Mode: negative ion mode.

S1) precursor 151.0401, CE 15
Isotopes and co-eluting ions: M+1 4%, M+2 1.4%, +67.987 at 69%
m/z 52.885 | 208 / 68.645 | 222 / 93.036 | 999 = C6H5O- (loss of C2H2O2) / 129.932 | 208
Call: The ion is C8H7O3-. May be an in-source fragment. Confidence 0.95. Eluted at 4.1 min.

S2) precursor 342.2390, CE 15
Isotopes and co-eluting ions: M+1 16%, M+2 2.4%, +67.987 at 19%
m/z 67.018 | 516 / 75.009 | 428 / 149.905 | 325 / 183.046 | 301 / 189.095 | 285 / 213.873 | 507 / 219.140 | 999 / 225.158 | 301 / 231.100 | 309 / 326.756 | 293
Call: Unknown. Eluted at 4.1 min.

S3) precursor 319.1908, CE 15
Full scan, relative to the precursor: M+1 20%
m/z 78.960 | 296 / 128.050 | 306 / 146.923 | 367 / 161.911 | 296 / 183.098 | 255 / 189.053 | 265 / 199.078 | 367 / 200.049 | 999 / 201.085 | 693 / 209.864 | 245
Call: Tentative composition C19H27O4-. This scan alone may not settle the call. Some main peaks are unassigned, so the spectrum may be mixed. Eluted at 4.5 min.

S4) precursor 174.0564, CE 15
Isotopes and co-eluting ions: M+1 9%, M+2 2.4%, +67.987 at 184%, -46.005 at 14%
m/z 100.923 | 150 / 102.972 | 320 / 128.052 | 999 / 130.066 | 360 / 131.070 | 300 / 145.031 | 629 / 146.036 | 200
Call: The ion is C10H8NO2-. Some main peaks are unassigned, so the spectrum may be mixed. Eluted at 4.5 min.

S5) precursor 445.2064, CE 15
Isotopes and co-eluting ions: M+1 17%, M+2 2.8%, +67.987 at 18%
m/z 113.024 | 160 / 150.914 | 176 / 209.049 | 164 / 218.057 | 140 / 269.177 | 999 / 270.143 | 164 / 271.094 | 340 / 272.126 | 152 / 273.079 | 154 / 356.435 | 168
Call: Neutral losses: C6H8O6 to 269.177. Eluted at 4.7 min.

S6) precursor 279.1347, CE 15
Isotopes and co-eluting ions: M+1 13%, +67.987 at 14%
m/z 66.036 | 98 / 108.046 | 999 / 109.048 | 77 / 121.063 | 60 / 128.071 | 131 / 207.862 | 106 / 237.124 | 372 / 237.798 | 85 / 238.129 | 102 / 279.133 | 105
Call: Neutral losses: C2H2O to 237.124. Candidate ion formulas, none certain: C14H19N2O4-, score 0.73. If right, neutral C14H20N2O4, [M-H]-. If C14H19N2O4-: fragment formulas: 237.124 C12H17N2O3-, 128.071 C6H10NO2-, 121.063 C3H9N2O3-, 108.046 C6H6NO-, 66.036 C4H4N-. Eluted at 4.8 min.

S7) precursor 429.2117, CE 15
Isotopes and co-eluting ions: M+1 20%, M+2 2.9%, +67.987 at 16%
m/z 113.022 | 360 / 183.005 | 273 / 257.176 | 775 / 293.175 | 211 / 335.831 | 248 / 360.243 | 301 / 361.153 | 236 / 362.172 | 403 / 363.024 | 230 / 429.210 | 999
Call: Unassigned. Eluted at 5.3 min.

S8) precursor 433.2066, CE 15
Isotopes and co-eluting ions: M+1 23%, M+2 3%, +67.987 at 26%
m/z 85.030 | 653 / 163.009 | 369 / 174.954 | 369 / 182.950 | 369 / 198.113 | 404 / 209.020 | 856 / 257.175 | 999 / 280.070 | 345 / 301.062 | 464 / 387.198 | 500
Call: Neutral losses: C6H8O6 to 257.175. Eluted at 5.3 min.

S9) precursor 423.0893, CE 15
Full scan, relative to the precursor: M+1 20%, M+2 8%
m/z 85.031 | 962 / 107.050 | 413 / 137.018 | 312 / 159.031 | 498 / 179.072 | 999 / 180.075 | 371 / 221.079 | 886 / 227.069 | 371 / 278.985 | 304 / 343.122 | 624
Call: Tentative composition C17H20NaO11-. This ion alone may not settle the call. Some main peaks are unassigned, so the spectrum may be mixed. Eluted at 5.6 min.

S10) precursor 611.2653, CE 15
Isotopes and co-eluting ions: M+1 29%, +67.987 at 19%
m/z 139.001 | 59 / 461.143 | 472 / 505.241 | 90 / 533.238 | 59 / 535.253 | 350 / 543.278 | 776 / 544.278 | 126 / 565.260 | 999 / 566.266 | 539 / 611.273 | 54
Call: Neutral losses: CH2O2 to 565.260. Candidate ion formulas, none certain: C38H35N4O4-, score 0.20. Eluted at 5.7 min.

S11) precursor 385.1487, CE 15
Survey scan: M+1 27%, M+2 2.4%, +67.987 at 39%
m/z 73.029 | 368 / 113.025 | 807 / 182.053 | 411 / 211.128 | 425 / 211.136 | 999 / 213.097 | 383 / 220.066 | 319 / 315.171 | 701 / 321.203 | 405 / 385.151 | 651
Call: Unknown. Eluted at 5.7 min.

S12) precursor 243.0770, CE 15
m/z 130.965 | 31 / 142.067 | 65 = C10H8N- / 147.045 | 81 = C9H7O2- (loss of C4H4N2O) / 148.052 | 999 / 149.057 | 189 / 163.075 | 58 / 164.079 | 38 / 181.121 | 53 / 190.938 | 34 / 207.852 | 45
Call: Likely formula C13H12N2O3 ([M-H]-, ion C13H11N2O3-). This scan alone may not settle the call. Confidence 0.90. The spectrum may be mixed. Eluted at 5.7 min.
Possible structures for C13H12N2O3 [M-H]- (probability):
27% Indolyl-3-acryloylglycine, O=C(O)CNC(=O)C=Cc1c[nH]c2ccccc12
25% 2-[3-(1H-indol-2-yl)prop-2-enoylamino]acetic acid, O=C(O)CNC(=O)C=Cc1cc2ccccc2[nH]1
48% something else

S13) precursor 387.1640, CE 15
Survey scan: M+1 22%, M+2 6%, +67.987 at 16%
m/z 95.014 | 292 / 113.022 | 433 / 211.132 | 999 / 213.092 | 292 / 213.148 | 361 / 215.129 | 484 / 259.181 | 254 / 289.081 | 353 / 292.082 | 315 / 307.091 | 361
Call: Tentative composition C18H27O9-. This scan alone may not settle the call. Some main peaks are unassigned, so the spectrum may be mixed. Eluted at 5.8 min.

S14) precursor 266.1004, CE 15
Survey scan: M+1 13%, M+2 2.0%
m/z 102.056 | 999 = C4H8NO2- / 141.091 | 234 / 201.091 | 234 / 207.100 | 827 = C10H16NaO3- (loss of CHNO2) / 212.162 | 219 / 221.115 | 250 / 222.118 | 343 / 223.132 | 453 / 225.095 | 484
Call: Tentative composition C11H17NNaO5-. This ion alone may not settle the call. Confidence 0.73. Eluted at 6.0 min.

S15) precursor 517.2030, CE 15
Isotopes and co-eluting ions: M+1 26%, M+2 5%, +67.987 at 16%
m/z 153.988 | 29 / 175.025 | 38 = C6H7O6- / 229.085 | 23 / 273.112 | 48 / 273.204 | 32 / 274.116 | 22 / 319.179 | 34 = C15H27O7- / 319.191 | 40 / 325.185 | 24 = C14H29O8- / 517.204 | 999 = C25H34NaO10- (precursor)
Call: Tentative composition C25H34NaO10-. This ion alone may not settle the call. Confidence 0.62. Eluted at 6.1 min.

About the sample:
Instrument: Waters SYNAPT G2-S
